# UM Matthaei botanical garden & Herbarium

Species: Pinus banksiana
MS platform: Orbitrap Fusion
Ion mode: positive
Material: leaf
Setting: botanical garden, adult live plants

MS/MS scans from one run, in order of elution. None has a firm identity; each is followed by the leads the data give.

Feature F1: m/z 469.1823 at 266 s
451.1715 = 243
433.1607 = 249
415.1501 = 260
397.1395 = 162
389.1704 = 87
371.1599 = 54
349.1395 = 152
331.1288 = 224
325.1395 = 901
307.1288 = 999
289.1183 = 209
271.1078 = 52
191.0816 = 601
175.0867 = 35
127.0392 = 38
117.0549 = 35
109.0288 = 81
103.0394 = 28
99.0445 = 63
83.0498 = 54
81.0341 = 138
Tentative composition C21H29N2O10+.
Peaks: m/z 81.0341 C5H5O+; m/z 83.0498 C5H7O+; m/z 99.0445 C5H7O2+; m/z 109.0288 C6H5O2+; m/z 191.0816 C10H11N2O2+; m/z 271.1078 C15H15N2O3+; m/z 289.1183 C15H17N2O4+; m/z 307.1288 C15H19N2O5+; m/z 325.1395 C15H21N2O6+; m/z 331.1288 C17H19N2O5+; m/z 349.1395 C17H21N2O6+; m/z 371.1599 C20H23N2O5+; m/z 389.1704 C20H25N2O6+; m/z 397.1395 C21H21N2O6+; m/z 415.1501 C21H23N2O7+; m/z 433.1607 C21H25N2O8+; m/z 451.1715 C21H27N2O9+

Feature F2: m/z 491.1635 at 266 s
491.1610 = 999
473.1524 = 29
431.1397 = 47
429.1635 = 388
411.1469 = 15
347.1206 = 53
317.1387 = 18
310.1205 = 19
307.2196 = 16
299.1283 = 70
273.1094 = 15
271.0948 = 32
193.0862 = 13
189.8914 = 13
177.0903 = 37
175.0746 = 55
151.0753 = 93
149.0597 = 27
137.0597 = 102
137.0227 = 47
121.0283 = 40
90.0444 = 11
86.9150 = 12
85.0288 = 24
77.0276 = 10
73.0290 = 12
Tentative composition C21H28N2NaO10+. This ion alone may not settle the call.
Peaks: m/z 85.0288 C4H5O2+; m/z 121.0283 C7H5O2+; m/z 137.0227 C7H5O3+; m/z 137.0597 C8H9O2+; m/z 149.0597 C9H9O2+; m/z 151.0753 C9H11O2+; m/z 175.0746 C11H11O2+; m/z 177.0903 C11H13O2+; m/z 271.0948 C14H16NaO4+; m/z 299.1283 C18H19O4+; m/z 317.1387 C18H21O5+; m/z 347.1206 C15H20N2NaO6+; m/z 429.1635 C20H26N2NaO7+; m/z 473.1524 C21H26N2NaO9+; m/z 491.1610 precursor

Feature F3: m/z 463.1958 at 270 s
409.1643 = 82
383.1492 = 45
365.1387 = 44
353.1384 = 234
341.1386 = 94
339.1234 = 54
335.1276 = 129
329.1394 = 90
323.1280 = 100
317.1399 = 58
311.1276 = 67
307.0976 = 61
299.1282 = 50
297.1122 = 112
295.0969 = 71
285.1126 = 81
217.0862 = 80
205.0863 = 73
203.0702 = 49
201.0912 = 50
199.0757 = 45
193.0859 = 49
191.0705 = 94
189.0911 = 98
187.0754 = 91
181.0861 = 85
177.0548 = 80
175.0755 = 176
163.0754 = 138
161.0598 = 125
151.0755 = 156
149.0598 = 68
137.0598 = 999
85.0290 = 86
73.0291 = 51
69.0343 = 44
Tentative composition C24H31O9+.
Peaks: m/z 69.0343 C4H5O+; m/z 73.0291 C3H5O2+; m/z 85.0290 C4H5O2+; m/z 137.0598 C8H9O2+; m/z 149.0598 C9H9O2+; m/z 151.0755 C9H11O2+; m/z 161.0598 C10H9O2+; m/z 163.0754 C10H11O2+; m/z 175.0755 C11H11O2+; m/z 177.0548 C10H9O3+; m/z 181.0861 C10H13O3+; m/z 187.0754 C12H11O2+; m/z 189.0911 C12H13O2+; m/z 191.0705 C11H11O3+; m/z 193.0859 C11H13O3+; m/z 199.0757 C13H11O2+; m/z 201.0912 C13H13O2+; m/z 203.0702 C12H11O3+; m/z 205.0863 C12H13O3+; m/z 217.0862 C13H13O3+; m/z 285.1126 C17H17O4+; m/z 297.1122 C18H17O4+; m/z 299.1282 C18H19O4+; m/z 311.1276 C19H19O4+; m/z 317.1399 C18H21O5+; m/z 329.1394 C19H21O5+; m/z 335.1276 C21H19O4+; m/z 341.1386 C20H21O5+; m/z 353.1384 C21H21O5+; m/z 365.1387 C22H21O5+; m/z 383.1492 C22H23O6+; m/z 409.1643 C24H25O6+

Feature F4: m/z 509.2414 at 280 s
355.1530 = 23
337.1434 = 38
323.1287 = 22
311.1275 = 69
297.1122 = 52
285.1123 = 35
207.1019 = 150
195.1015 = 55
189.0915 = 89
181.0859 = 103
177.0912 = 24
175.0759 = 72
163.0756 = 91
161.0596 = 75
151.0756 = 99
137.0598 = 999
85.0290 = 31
Tentative composition C27H33N4O6+.
Peaks: m/z 137.0598 C8H9O2+; m/z 151.0756 C9H11O2+; m/z 161.0596 C10H9O2+; m/z 163.0756 C10H11O2+; m/z 175.0759 C11H11O2+; m/z 181.0859 C10H13O3+; m/z 189.0915 C12H13O2+; m/z 195.1015 C11H15O3+; m/z 207.1019 C12H15O3+; m/z 297.1122 C18H17O4+; m/z 311.1275 C19H19O4+

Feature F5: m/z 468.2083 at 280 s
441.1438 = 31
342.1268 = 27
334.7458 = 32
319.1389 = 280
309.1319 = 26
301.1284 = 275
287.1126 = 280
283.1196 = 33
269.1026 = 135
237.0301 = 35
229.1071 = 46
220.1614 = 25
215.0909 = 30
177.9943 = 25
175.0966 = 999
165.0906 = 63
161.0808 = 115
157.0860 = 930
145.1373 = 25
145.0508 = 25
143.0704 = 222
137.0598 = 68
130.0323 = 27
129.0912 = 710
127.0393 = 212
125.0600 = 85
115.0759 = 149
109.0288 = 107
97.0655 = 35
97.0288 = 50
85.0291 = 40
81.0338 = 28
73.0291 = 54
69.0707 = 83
Tentative composition C19H34NO12+.
Peaks: m/z 69.0707 C5H9+; m/z 73.0291 C3H5O2+; m/z 85.0291 C4H5O2+; m/z 97.0288 C5H5O2+; m/z 109.0288 C6H5O2+; m/z 115.0759 C6H11O2+; m/z 125.0600 C7H9O2+; m/z 127.0393 C6H7O3+; m/z 129.0912 C7H13O2+; m/z 137.0598 C8H9O2+; m/z 143.0704 C7H11O3+; m/z 157.0860 C8H13O3+; m/z 161.0808 C7H13O4+; m/z 165.0906 C10H13O2+; m/z 175.0966 C8H15O4+; m/z 229.1071 C11H17O5+; m/z 287.1126 C13H19O7+; m/z 301.1284 C14H21O7+; m/z 319.1389 C14H23O8+

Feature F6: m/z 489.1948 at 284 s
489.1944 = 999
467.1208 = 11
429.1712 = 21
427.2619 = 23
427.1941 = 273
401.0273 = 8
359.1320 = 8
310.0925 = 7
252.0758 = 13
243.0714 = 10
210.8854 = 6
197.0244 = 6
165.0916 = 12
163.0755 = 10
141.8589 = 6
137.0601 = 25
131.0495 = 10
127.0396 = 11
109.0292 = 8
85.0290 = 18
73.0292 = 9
Tentative composition C22H33O12+. A better scan would help confirm this.

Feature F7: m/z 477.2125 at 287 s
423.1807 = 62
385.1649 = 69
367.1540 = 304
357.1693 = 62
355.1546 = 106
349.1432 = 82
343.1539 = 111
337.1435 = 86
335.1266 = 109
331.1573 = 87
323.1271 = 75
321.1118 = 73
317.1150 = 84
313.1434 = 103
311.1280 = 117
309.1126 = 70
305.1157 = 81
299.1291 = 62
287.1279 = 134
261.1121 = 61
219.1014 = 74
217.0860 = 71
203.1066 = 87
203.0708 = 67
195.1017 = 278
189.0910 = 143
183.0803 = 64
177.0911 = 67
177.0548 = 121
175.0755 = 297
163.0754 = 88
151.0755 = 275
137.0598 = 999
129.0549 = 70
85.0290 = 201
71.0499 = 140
Likely formula C25H32O9 ([M+H]+, ion C25H33O9+).
Peaks: m/z 71.0499 C4H7O+; m/z 85.0290 C4H5O2+; m/z 129.0549 C6H9O3+; m/z 137.0598 C8H9O2+; m/z 151.0755 C9H11O2+; m/z 163.0754 C10H11O2+; m/z 175.0755 C11H11O2+; m/z 177.0548 C10H9O3+; m/z 177.0911 C11H13O2+; m/z 183.0803 C13H11O+; m/z 189.0910 C12H13O2+; m/z 195.1017 C11H15O3+; m/z 203.0708 C12H11O3+; m/z 203.1066 C13H15O2+; m/z 217.0860 C13H13O3+; m/z 219.1014 C13H15O3+; m/z 261.1121 C15H17O4+; m/z 287.1279 C17H19O4+; m/z 299.1291 C18H19O4+; m/z 311.1280 C19H19O4+; m/z 313.1434 C19H21O4+; m/z 343.1539 C20H23O5+; m/z 349.1432 C22H21O4+; m/z 355.1546 C21H23O5+; m/z 357.1693 C21H25O5+; m/z 367.1540 C22H23O5+; m/z 385.1649 C22H25O6+; m/z 423.1807 C25H27O6+

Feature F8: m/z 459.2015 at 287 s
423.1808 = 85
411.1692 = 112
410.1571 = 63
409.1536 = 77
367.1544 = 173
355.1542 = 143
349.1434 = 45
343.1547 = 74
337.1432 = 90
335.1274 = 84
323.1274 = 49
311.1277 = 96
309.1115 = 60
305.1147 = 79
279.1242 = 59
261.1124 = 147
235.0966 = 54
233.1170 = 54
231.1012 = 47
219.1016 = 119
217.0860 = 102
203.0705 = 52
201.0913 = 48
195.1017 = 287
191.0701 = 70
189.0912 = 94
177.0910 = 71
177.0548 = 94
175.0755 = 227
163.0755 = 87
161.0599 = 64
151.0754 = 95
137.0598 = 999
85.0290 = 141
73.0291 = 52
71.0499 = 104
Tentative composition C25H31O8+.
Peaks: m/z 71.0499 C4H7O+; m/z 73.0291 C3H5O2+; m/z 85.0290 C4H5O2+; m/z 137.0598 C8H9O2+; m/z 151.0754 C9H11O2+; m/z 161.0599 C10H9O2+; m/z 163.0755 C10H11O2+; m/z 175.0755 C11H11O2+; m/z 177.0548 C10H9O3+; m/z 177.0910 C11H13O2+; m/z 189.0912 C12H13O2+; m/z 191.0701 C11H11O3+; m/z 195.1017 C11H15O3+; m/z 201.0913 C13H13O2+; m/z 203.0705 C12H11O3+; m/z 217.0860 C13H13O3+; m/z 219.1016 C13H15O3+; m/z 231.1012 C14H15O3+; m/z 233.1170 C14H17O3+; m/z 235.0966 C13H15O4+; m/z 261.1124 C15H17O4+; m/z 279.1242 C15H19O5+; m/z 309.1115 C19H17O4+; m/z 311.1277 C19H19O4+; m/z 323.1274 C20H19O4+; m/z 337.1432 C21H21O4+; m/z 343.1547 C20H23O5+; m/z 349.1434 C22H21O4+; m/z 355.1542 C21H23O5+; m/z 367.1544 C22H23O5+; m/z 423.1808 C25H27O6+

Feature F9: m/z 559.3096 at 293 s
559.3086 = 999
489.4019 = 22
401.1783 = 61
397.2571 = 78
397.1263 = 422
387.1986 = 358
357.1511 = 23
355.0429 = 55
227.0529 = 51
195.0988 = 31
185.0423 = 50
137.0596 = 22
Tentative composition C26H48NaO11+. A better scan would help confirm this.
Peaks: m/z 137.0596 C8H9O2+; m/z 185.0423 C6H10NaO5+; m/z 195.0988 C9H16NaO3+; m/z 227.0529 C8H12NaO6+; m/z 357.1511 C15H26NaO8+; m/z 387.1986 C17H32NaO8+; m/z 397.2571 C20H38NaO6+; m/z 401.1783 C17H30NaO9+; m/z 559.3086 precursor

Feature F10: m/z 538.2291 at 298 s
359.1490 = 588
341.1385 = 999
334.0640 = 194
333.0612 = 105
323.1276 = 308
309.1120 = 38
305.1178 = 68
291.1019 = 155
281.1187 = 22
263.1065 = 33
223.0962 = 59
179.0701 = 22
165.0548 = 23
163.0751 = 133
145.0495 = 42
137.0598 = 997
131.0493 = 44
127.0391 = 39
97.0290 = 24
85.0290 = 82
[M+NH4]+ of C26H32O11; a weak lead is Matairesinoside, COc1cc(CC2COC(=O)C2Cc2ccc(OC3OC(CO)C(O)C(O)C3O)c(OC)c2)ccc1O or something close to it. Class: Lignan glycosides.
Peaks: m/z 85.0290 C4H5O2+; m/z 131.0493 C9H7O+; m/z 137.0598 C8H9O2+; m/z 145.0495 C6H9O4+; m/z 163.0751 C10H11O2+; m/z 223.0962 C12H15O4+; m/z 291.1019 C19H15O3+; m/z 333.0612 C16H13O8+; m/z 341.1385 C20H21O5+; m/z 359.1490 C20H23O6+
Possible structures for C26H32O11 [M+NH4]+ (probability): Matairesinoside, COc1cc(CC2COC(=O)C2Cc2ccc(OC3OC(CO)C(O)C(O)C3O)c(OC)c2)ccc1O 0.53; Styraxlignolide d, COc1cc(CC2C(=O)OCC2Cc2ccc(OC3OC(CO)C(O)C(O)C3O)c(OC)c2)ccc1O 0.08; not listed 0.39

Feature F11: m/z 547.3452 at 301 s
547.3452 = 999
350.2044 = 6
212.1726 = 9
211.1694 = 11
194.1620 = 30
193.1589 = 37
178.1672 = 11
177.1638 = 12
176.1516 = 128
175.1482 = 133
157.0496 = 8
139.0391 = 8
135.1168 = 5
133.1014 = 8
Low-mass fragments fit 139.0391 C7H7O3+, 133.1014 C10H13+.

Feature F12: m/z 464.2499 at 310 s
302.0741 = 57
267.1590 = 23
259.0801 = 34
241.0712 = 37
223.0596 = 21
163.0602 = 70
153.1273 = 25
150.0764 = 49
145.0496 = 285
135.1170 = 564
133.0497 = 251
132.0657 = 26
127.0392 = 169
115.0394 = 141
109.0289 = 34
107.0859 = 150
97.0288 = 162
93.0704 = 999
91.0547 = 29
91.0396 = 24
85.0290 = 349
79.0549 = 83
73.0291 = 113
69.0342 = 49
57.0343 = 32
[M+NH4]+ of C21H34O10; a weak lead is CC1(C)C2C=C(COC3OC(COC4OCC(O)(CO)C4O)C(O)C(O)C3O)CC1C2 or something close to it. Class: Prenol lipids.
Peaks: m/z 69.0342 C4H5O+; m/z 73.0291 C3H5O2+; m/z 79.0549 C6H7+; m/z 85.0290 C4H5O2+; m/z 93.0704 C7H9+; m/z 97.0288 C5H5O2+; m/z 107.0859 C8H11+; m/z 115.0394 C5H7O3+; m/z 127.0392 C6H7O3+; m/z 133.0497 C5H9O4+; m/z 135.1170 C10H15+; m/z 145.0496 C6H9O4+; m/z 150.0764 C5H12NO4+; m/z 163.0602 C6H11O5+
Possible structures for C21H34O10 [M+NH4]+ (probability): CC1(C)C2CC=C(COC3OC(COC4OCC(O)(CO)C4O)C(O)C(O)C3O)C1C2 0.07; CC1(C)C2CC=C(COC3OC(COC4OC(CO)C(O)C4O)C(O)C(O)C3O)C1C2 0.06; CC1(C)C2C=C(COC3OC(COC4OCC(O)(CO)C4O)C(O)C(O)C3O)CC1C2 0.06; CC1(C)C2CC=C(COC3OC(COC4OCC(O)C(O)C4O)C(O)C(O)C3O)C1C2 0.05; not listed 0.76

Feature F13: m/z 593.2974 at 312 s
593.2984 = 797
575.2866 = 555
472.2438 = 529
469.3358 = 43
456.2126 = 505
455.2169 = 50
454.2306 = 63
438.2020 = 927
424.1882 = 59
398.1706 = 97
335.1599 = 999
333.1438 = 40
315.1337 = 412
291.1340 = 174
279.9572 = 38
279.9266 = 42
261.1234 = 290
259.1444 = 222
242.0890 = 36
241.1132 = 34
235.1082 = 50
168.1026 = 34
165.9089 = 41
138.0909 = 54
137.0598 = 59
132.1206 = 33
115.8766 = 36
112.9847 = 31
Formula candidates: C32H41N4O7+ (90% of fragment height). Mass differences fit H2O to 575.2866.

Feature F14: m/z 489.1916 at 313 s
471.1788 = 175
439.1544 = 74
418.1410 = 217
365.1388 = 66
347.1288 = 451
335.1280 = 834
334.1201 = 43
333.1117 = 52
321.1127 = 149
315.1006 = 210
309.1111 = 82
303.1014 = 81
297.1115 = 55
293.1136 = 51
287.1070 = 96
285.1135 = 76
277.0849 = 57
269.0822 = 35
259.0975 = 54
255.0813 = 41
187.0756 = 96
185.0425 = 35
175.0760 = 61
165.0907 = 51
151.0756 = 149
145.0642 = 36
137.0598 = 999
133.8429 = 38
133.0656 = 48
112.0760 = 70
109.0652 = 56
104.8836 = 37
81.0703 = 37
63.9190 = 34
Tentative composition C29H29O7+.
Peaks: m/z 109.0652 C7H9O+; m/z 133.0656 C9H9O+; m/z 137.0598 C8H9O2+; m/z 151.0756 C9H11O2+; m/z 165.0907 C10H13O2+; m/z 175.0760 C11H11O2+; m/z 187.0756 C12H11O2+; m/z 255.0813 C19H11O+; m/z 259.0975 C15H15O4+; m/z 277.0849 C18H13O3+; m/z 285.1135 C17H17O4+; m/z 287.1070 C20H15O2+; m/z 297.1115 C18H17O4+; m/z 303.1014 C20H15O3+; m/z 309.1111 C19H17O4+; m/z 315.1006 C21H15O3+; m/z 321.1127 C20H17O4+; m/z 333.1117 C21H17O4+; m/z 335.1280 C21H19O4+; m/z 347.1288 C22H19O4+; m/z 365.1388 C22H21O5+; m/z 418.1410 C25H22O6+•; m/z 439.1544 C28H23O5+; m/z 471.1788 C29H27O6+

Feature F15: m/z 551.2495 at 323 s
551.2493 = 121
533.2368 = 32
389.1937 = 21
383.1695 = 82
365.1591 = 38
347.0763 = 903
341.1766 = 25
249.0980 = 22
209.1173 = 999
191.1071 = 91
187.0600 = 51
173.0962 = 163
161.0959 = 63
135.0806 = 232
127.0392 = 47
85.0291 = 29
Likely formula C26H40O11 ([M+Na]+, ion C26H40NaO11+). A better scan would help confirm this.
Peaks: m/z 127.0392 C6H7O3+; m/z 135.0806 C9H11O+; m/z 161.0959 C11H13O+; m/z 173.0962 C12H13O+; m/z 187.0600 C8H11O5+; m/z 191.1071 C12H15O2+; m/z 209.1173 C12H17O3+; m/z 551.2493 precursor

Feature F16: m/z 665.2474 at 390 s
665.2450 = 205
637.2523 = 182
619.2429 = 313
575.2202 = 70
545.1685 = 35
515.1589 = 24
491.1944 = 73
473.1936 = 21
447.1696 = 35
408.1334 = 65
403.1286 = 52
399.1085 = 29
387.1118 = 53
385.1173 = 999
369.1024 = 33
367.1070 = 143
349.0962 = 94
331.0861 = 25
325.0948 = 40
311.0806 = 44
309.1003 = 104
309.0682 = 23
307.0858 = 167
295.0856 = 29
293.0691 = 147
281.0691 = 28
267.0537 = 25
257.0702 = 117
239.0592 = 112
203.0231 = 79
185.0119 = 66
Tentative composition C32H41O15+. A better scan would help confirm this.
